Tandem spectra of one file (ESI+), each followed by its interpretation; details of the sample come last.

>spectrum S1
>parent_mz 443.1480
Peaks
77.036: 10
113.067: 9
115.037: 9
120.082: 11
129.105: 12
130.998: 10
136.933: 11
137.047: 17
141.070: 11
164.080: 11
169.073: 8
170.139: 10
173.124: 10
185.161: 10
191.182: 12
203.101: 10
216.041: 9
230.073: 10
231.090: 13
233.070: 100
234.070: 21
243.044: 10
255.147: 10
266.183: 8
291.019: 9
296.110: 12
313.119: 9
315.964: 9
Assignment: Small ions: 141.070 C11H9+, 120.082 C8H10N+. No formula scored well. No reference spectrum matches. Elutes at 2.8 min.

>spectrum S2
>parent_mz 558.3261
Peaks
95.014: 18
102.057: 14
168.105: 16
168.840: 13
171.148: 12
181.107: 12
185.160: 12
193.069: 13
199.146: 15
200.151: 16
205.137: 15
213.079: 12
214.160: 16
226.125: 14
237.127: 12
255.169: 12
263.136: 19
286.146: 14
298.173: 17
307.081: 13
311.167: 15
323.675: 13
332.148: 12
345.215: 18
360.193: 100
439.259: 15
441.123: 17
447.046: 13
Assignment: Ion formula probably C29H44N5O6+. This spectrum alone may not be enough to confirm it. Elutes at 3.7 min.
Peak formulas, by exact mass: 360.193: C19H26N3O4+; 332.148: C18H22NO5+; 311.167: C20H23O3+; 298.173: C9H24N5O6+; 286.146: C17H20NO3+; 237.127: C17H17O+; 226.125: C15H16NO+; 214.160: C15H20N+; 200.151: C8H18N5O+; 95.014: C5H3O2+
Ranked candidates for C29H43N5O6 [M+H]+: CC(C)C(N)C(=O)NC(C(=O)N1CCCC1C(=O)N1CCCC1C(=O)NC(Cc1ccccc1)C(=O)O)C(C)C, p=41%; none of these, p=59%

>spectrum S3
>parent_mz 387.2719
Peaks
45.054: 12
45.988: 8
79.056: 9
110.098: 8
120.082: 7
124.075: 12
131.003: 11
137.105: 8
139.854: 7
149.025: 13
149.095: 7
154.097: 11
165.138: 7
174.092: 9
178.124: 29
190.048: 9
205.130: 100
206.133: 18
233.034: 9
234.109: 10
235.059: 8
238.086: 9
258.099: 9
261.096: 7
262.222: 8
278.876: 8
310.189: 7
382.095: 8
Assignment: Ion formula probably C20H36N4NaO2+. A better scan would help confirm this. Elutes at 3.7 min.
Peak formulas, by exact mass: 205.130: C10H18N2NaO+; 178.124: C11H16NO+; 174.092: C11H12NO+; 165.138: C10H17N2+; 154.097: C7H12N3O+; 137.105: C6H14N2Na+; 124.075: C7H10NO+; 120.082: C8H10N+; 110.098: C7H12N+

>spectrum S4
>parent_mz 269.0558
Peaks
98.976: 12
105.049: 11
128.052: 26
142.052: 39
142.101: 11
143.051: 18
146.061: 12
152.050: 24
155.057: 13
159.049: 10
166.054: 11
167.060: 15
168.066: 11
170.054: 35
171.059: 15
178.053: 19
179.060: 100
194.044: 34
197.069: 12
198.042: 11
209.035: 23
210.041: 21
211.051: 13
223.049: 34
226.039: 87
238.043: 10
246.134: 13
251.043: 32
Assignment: [M+H]+ of C14H8N2O4, probably Phenazine-1,6-dicarboxylic acid, O=C(O)c1cccc2nc3c(C(=O)O)cccc3nc12. Elutes at 4.2 min.
Peak formulas, by exact mass: 223.049: C13H7N2O2+ loss of CH2O2; 211.051: C12H7N2O2+ loss of C2H2O2; 179.060: C12H7N2+ loss of C2H2O4; 167.060: C11H7N2+; 152.050: C11H6N+
Ranked candidates for C14H8N2O4 [M+H]+: Phenazine-1,6-dicarboxylic acid, O=C(O)c1cccc2nc3c(C(=O)O)cccc3nc12, p=74%; phenazine-1,9-dicarboxylic acid, O=C(O)c1cccc2nc3cccc(C(=O)O)c3nc12, p=4%; phenazine-2,8-dicarboxylic acid, O=C(O)c1ccc2nc3ccc(C(=O)O)cc3nc2c1, p=4%; none of these, p=18%

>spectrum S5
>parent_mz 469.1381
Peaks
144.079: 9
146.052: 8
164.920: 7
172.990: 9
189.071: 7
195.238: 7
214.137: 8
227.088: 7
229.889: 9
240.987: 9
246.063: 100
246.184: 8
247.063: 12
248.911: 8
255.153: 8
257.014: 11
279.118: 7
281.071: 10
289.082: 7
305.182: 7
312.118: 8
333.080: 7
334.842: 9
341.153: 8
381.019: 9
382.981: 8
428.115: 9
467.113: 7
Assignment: C26H18N6NaO2+; most likely C13H9N3O as [2M+Na]+. No structure assigned. This ion alone may not settle the call. Elutes at 4.3 min.
Peak formulas, by exact mass: 279.118: C22H15+; 246.063: C13H9N3NaO+; 189.071: C15H9+

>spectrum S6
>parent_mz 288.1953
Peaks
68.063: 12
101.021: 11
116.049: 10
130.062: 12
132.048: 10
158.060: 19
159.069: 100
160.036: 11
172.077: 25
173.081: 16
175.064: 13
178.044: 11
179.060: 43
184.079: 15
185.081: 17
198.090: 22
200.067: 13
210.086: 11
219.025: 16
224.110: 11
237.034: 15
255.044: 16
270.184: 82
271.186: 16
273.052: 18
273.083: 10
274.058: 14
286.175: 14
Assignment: Ion formula probably C18H26NO2+. Much of the strong signal is not assigned to this ion. Elutes at 4.8 min.

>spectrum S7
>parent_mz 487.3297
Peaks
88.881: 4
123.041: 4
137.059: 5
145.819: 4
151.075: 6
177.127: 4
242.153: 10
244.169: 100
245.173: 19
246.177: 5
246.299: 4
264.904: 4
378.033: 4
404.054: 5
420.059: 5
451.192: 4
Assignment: Ion formula C32H43N2O2+; adduct and structure open. A better scan would help confirm this. Elutes at 5.4 min.
Peak formulas, by exact mass: 244.169: C16H22NO+; 242.153: C16H20NO+; 177.127: C12H17O+; 151.075: C9H11O2+; 137.059: C8H9O2+

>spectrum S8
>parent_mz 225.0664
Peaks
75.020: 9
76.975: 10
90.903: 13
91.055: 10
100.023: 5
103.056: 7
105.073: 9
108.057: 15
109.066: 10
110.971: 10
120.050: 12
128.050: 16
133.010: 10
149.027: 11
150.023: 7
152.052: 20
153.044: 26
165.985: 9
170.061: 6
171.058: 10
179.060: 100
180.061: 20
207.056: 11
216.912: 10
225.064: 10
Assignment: [M+H]+ of C13H8N2O2, probably phenazine-1-carboxylic acid, O=C(O)c1cccc2nc3ccccc3nc12. Elutes at 5.5 min.
Peak formulas, by exact mass: 225.064: precursor; 207.056: C13H7N2O+ loss of H2O; 179.060: C12H7N2+ loss of CH2O2; 170.061: C11H8NO+ loss of C2HNO; 128.050: C9H6N+ loss of C4H3NO2
Ranked candidates for C13H8N2O2 [M+H]+: phenazine-1-carboxylic acid, O=C(O)c1cccc2nc3ccccc3nc12, p=84%; phenazine-2-carboxylic acid, O=C(O)c1ccc2nc3ccccc3nc2c1, p=4%; none of these, p=12%

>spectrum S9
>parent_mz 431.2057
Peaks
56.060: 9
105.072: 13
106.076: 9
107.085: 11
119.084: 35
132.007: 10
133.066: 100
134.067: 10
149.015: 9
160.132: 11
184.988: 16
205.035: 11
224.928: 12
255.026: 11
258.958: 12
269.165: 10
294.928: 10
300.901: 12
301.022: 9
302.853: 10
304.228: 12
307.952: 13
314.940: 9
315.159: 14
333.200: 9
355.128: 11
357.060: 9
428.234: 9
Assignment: Ion formula probably C24H31O7+. A better scan would help confirm this. Much of the strong signal is not assigned to this ion. Elutes at 6.0 min.

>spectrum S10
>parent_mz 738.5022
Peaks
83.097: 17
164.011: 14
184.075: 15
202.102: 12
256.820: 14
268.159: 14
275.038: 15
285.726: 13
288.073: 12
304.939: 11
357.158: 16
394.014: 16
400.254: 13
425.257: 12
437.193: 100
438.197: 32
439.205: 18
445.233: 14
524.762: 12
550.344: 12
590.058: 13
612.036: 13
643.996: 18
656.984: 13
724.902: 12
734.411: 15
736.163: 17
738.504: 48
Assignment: Ion formula probably C41H73NO8P+. A better scan would help confirm this. Elutes at 6.2 min.

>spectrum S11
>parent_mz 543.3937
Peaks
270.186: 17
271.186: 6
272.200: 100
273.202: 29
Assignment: Ion formula probably C36H51N2O2+. A better scan would help confirm this. Elutes at 6.2 min.
Peak formulas, by exact mass: 272.200: C18H26NO+; 270.186: C18H24NO+

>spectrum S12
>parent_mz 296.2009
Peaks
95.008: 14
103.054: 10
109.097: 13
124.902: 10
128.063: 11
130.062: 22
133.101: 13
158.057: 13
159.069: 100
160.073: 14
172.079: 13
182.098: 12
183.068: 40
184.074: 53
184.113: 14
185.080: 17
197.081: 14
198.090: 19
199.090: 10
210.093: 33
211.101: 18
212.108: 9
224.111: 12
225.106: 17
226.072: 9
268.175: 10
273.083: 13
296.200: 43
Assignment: Tentative formulas, best first: C20H26NO+ (score 0.83, explains 45%). The first would be C20H25NO as [M+H]+. Assuming C20H26NO+: fragment formulas: 212.108 C14H14NO+, 210.093 C14H12NO+, 184.113 C13H14N+, 184.074 C12H10NO+, 133.101 C10H13+, 103.054 C8H7+. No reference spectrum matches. Elutes at 6.4 min.

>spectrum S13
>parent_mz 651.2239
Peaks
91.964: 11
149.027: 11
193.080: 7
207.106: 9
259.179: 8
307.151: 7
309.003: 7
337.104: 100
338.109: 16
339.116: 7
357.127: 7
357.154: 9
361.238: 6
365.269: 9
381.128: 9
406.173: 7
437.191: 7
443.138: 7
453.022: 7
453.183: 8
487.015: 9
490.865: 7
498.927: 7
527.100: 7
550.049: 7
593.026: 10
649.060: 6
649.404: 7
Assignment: Ion formula C36H36NaO10+; adduct and structure open. A better scan would help confirm this. Elutes at 6.4 min.

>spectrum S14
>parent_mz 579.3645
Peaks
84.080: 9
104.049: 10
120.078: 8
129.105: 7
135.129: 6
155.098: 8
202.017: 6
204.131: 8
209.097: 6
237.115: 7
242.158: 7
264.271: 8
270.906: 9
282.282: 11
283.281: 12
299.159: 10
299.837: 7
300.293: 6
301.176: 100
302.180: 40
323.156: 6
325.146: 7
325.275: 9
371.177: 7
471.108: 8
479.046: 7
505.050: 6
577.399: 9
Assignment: Ion formula C34H52NaO6+; adduct and structure open. A better scan would help confirm this. Elutes at 6.5 min.
Peak formulas, by exact mass: 325.275: C20H37O3+; 325.146: C20H21O4+; 301.176: C17H26NaO3+; 209.097: C15H13O+

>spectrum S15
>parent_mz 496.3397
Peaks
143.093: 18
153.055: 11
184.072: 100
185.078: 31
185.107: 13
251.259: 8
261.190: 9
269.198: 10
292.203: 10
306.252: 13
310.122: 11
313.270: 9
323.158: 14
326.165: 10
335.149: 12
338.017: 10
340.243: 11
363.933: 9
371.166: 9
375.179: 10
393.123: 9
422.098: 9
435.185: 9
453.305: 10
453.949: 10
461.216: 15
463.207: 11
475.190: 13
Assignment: Ion formula C24H51NO7P+; adduct and structure open. Elutes at 6.6 min.

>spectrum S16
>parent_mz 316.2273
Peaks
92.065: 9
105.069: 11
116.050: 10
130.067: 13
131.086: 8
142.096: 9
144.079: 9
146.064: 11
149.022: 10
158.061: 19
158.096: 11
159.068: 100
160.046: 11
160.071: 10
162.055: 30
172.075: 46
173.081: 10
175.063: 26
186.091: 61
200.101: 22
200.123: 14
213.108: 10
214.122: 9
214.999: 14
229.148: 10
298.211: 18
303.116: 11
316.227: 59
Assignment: C20H30NO2+; most likely C20H29NO2 as [M+H]+. No structure assigned. Likely class: Quinolines and derivatives. Elutes at 7.1 min.
Peak formulas, by exact mass: 316.227: precursor; 214.122: C14H16NO+; 186.091: C12H12NO+; 172.075: C11H10NO+; 162.055: C9H8NO2+; 158.096: C11H12N+; 158.061: C10H8NO+; 131.086: C10H11+; 116.050: C8H6N+; 105.069: C8H9+
Ranked candidates for C20H29NO2 [M+H]+: 1-hydroxy-2-undecylquinolin-4-one, CCCCCCCCCCCc1cc(=O)c2ccccc2n1O, p=10%; O=c1cc(CCCCCCCCCCCO)[nH]c2ccccc12 (in silico), p=4%; none of these, p=86%

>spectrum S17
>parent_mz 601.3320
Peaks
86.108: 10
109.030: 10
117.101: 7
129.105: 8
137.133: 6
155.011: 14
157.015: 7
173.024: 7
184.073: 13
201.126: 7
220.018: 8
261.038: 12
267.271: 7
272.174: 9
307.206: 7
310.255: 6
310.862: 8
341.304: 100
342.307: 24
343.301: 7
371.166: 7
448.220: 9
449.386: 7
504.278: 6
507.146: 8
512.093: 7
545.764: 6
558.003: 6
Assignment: Likely the lipid LPI 18:0 (C27H53O12P, [M+H]+). Elutes at 7.1 min.
Peak formulas, by exact mass: 449.386: C25H53O6+; 343.301: C24H39O+; 341.304: C21H41O3+; 307.206: C22H27O+; 155.011: C3H8O5P+; 137.133: C10H17+

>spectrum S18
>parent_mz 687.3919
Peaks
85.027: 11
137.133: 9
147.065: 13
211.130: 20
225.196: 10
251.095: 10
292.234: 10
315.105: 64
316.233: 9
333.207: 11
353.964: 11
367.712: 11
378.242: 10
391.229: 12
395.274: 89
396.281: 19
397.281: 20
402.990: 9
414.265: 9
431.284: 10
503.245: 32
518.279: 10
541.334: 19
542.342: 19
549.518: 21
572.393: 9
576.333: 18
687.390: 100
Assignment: Ion formula probably C33H60NaO13+. Elutes at 7.2 min.
Peak formulas, by exact mass: 687.390: precursor; 541.334: C27H50NaO9+; 395.274: C21H40NaO5+; 391.229: C17H36NaO8+; 333.207: C20H29O4+; 211.130: C10H20NaO3+; 147.065: C6H11O4+; 137.133: C10H17+

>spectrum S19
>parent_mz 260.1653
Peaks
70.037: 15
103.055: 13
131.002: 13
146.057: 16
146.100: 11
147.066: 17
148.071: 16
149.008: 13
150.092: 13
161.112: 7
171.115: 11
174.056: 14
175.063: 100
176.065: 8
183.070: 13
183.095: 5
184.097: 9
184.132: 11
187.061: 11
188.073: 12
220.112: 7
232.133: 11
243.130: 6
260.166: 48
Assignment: [M+H]+ of C16H21NO2; best candidate, uncertain: 2-heptyl-3-hydroxy-4(1H)-Quinolone, CCCCCCCc1nc2ccccc2c(O)c1O. Likely class: Quinolines and derivatives. Elutes at 7.2 min.
Peak formulas, by exact mass: 260.166: precursor; 232.133: C14H18NO2+ loss of C2H4; 184.132: C10H18NO2+ loss of C6H4; 174.056: C10H8NO2+ loss of C6H14; 150.092: C9H12NO+; 103.055: C8H7+
Ranked candidates for C16H21NO2 [M+H]+: 2-heptyl-3-hydroxy-4(1H)-Quinolone, CCCCCCCc1nc2ccccc2c(O)c1O, p=56%; none of these, p=44%

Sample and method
Species named by the depositors: Homo sapiens
Acquired on: maXis
Preparation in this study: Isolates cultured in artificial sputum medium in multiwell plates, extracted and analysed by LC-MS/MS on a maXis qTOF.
Medium: artificial sputum medium
Material: culture
Data set: CF Strains ASM Media
Keywords: Cystic Fibrosis, isolates, pathogen
